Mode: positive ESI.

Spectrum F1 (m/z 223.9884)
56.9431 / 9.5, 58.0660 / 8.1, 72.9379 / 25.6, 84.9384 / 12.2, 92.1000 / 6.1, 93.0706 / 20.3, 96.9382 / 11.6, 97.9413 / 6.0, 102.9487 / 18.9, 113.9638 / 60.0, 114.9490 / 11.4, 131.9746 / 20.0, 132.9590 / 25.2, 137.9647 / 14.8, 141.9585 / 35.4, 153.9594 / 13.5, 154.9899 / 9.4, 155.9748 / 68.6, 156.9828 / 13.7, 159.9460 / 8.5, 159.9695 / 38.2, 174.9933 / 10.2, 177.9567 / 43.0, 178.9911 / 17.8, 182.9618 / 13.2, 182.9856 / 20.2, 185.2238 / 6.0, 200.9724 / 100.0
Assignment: Reads as inorganic or metal-containing ion. Eluted at 564 s.

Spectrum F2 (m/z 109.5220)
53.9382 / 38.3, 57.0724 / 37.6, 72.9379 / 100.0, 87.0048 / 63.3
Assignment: Reads as inorganic or metal-containing ion. A better scan would help confirm this. Eluted at 562 s.

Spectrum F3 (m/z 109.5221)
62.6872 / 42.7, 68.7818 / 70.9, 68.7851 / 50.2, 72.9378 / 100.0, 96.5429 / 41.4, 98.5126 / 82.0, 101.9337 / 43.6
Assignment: Reads as inorganic or metal-containing ion. A better scan would help confirm this. Eluted at 569 s.

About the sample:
Source: Mus musculus
MS platform: Q Exactive
Preparation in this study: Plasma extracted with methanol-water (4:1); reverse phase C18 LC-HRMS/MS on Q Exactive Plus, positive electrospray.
This injection: treatment: control diet; method: C18 positive, Q Exactive Plus; strain: C57Bl/6j; extract: methanol-water (4:1); material: blood plasma; health: healthy
Study: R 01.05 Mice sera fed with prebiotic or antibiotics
